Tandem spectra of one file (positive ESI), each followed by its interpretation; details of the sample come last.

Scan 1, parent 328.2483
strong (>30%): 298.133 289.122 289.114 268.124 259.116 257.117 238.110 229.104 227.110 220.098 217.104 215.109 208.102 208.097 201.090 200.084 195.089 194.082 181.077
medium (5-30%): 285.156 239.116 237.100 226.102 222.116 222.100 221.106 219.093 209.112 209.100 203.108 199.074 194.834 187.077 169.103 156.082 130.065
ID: Ion formula probably C18H34NO4+. A better scan would help confirm this. Much of the strong signal is not assigned to this ion. RT 426 s. CE 15.

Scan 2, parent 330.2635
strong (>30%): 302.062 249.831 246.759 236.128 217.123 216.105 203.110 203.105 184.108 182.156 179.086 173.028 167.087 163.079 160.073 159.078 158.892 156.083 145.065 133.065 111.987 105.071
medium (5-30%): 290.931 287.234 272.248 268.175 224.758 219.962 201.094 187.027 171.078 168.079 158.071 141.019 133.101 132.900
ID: Ion formula probably C18H36NO4+. A better scan would help confirm this. Much of the strong signal is not assigned to this ion. RT 427 s. CE 15.

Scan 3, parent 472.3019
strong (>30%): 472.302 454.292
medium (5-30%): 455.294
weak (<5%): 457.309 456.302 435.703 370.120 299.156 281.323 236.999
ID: Ion formula probably C26H43NNaO5+. Estimated probability 0.56. RT 430 s. CE 15.
Assigned peaks: 454.292 C26H41NNaO4+ (loss of H2O); 472.302 precursor
Chance of each structure for C26H43NO5 [M+Na]+: glycodeoxycholic acid, CC(CCC(=O)NCC(=O)O)C1CCC2C3CCC4CC(O)CCC4(C)C3CC(O)C12C 0.30; other 0.70

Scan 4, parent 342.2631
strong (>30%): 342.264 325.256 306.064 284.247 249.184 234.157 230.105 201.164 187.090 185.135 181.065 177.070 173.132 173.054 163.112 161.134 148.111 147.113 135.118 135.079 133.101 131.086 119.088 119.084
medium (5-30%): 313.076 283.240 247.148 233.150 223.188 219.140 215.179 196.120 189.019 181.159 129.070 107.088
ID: Ion formula probably C19H36NO4+. A better scan would help confirm this. Much of the strong signal is not assigned to this ion. RT 431 s. CE 15.

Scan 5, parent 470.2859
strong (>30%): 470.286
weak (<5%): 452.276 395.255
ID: Ion formula probably C26H41NNaO5+. Estimated probability 0.83. RT 434 s. CE 15.
Assigned peaks: 395.255 C24H36NaO3+ (loss of C2H5NO2); 452.276 C26H39NNaO4+ (loss of H2O); 470.286 precursor

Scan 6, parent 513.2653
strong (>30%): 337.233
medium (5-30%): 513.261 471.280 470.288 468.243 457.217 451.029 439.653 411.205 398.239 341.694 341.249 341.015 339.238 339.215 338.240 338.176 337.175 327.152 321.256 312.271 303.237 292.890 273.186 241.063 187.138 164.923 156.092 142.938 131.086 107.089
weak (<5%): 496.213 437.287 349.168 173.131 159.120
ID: Ion C24H42NaO10+, likely [M+Na]+ of C24H42O10; structure open. A better scan would help confirm this. Estimated probability 0.74. RT 434 s. CE 15.
Assigned peaks: 131.086 C10H11+; 273.186 C18H25O2+; 337.233 C18H34NaO4+; 339.238 C16H35O7+; 341.249 C23H33O2+; 411.205 C21H31O8+
Chance of each structure for C24H42O10 [M+Na]+: 10-Hydroxy-octadec-12Z-enoate-9-glucuronide, CCCCCC=CCC(O)C(CCCCCCCC(=O)O)OC1OC(C(=O)O)C(O)C(O)C1O 0.06; 9-Hydroxy-10-O-glucuronoside-12Z-octadecenoate, CCCCCC=CCC(OC1OC(C(=O)O)C(O)C(O)C1O)C(O)CCCCCCCC(=O)O 0.05; 12-Hydroxy-13-O-glucuronoside-octadec-9Z-enoate, CCCCCC(O)C(CC=CCCCCCCCC(=O)O)OC1OC(C(=O)O)C(O)C(O)C1O 0.04; 12-O-Glucuronoside-13-hydroxyoctadec-9Z-enoate, CCCCCC(OC1OC(C(=O)O)C(O)C(O)C1O)C(O)CC=CCCCCCCCC(=O)O 0.04; other 0.81

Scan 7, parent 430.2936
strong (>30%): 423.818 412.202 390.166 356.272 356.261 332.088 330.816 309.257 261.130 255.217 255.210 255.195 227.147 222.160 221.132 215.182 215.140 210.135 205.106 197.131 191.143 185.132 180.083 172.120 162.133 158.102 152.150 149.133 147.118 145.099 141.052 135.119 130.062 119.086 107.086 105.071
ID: Ion formula probably C26H40NO4+. A better scan would help confirm this. Much of the strong signal is not assigned to this ion. RT 436 s. CE 15.

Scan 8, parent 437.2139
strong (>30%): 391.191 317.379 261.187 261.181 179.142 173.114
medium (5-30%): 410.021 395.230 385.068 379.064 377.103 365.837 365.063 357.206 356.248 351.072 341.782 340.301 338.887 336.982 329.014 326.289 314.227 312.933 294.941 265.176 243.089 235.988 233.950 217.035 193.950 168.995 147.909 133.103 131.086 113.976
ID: Precursor loses C6H8O6 to 261.181. Small ions: 131.086 C10H11+. Formula: undetermined. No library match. RT 437 s. CE 15.

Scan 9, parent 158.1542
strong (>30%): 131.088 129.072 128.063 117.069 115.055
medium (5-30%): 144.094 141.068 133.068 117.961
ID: Ion formula probably C9H20NO+. Much of the strong signal is not assigned to this ion. RT 439 s. CE 15.

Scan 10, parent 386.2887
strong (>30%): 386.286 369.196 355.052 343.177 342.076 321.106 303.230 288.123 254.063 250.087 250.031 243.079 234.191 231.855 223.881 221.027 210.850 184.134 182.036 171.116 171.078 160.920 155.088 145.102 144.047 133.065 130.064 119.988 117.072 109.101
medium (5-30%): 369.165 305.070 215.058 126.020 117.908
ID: Ion formula probably C21H40NO5+. This ion alone may not settle the call. Much of the strong signal is not assigned to this ion. RT 440 s. CE 15.

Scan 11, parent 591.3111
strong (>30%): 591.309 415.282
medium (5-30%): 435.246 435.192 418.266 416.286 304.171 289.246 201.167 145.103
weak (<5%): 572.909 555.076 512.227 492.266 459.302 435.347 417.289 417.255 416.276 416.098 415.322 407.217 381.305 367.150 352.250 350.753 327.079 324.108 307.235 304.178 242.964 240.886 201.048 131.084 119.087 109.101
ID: Ion C30H48NaO10+, likely [M+Na]+ of C30H48O10; structure open. A better scan would help confirm this. Estimated probability 0.76. RT 440 s. CE 15.
Assigned peaks: 109.101 C8H13+; 119.087 C9H11+; 415.282 C24H40NaO4+; 591.309 precursor

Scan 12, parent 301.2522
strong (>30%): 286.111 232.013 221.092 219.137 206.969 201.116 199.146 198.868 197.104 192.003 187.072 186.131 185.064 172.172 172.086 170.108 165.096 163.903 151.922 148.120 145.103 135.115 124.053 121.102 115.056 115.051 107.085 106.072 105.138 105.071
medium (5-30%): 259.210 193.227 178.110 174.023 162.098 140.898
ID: Ion formula probably C21H33O+. A better scan would help confirm this. Much of the strong signal is not assigned to this ion. RT 443 s. CE 15.

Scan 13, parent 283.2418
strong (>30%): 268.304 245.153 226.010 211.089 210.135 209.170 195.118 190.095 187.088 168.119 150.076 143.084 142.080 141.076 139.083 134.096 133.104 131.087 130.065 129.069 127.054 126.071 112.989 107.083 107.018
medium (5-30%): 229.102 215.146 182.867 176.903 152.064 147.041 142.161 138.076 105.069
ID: Ion formula probably C21H31+. This ion alone may not settle the call. Much of the strong signal is not assigned to this ion. RT 443 s. CE 15.

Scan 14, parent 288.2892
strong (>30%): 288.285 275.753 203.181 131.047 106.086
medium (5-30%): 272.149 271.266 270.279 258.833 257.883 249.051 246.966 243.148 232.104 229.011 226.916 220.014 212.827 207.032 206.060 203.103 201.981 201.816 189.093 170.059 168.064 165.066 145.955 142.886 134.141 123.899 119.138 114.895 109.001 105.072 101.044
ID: Ion formula probably C17H38NO2+. Much of the strong signal is not assigned to this ion. RT 445 s. CE 15.

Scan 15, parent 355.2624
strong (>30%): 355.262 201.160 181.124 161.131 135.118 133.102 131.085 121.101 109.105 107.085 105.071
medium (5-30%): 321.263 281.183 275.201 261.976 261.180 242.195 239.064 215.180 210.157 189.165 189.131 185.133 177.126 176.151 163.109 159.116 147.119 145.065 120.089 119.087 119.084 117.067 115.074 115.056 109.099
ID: Ion formula probably C24H35O2+. RT 446 s. CE 15.

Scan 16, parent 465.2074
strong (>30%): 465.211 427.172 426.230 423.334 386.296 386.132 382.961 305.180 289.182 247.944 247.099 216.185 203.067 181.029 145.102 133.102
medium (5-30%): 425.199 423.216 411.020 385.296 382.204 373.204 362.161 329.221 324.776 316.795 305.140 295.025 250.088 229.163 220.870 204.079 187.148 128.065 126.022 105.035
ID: Small ions: 145.102 C11H13+, 133.102 C10H13+. Formula: undetermined. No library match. RT 449 s. CE 15.

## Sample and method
Mass spectrometer: Waters SYNAPT G2-S
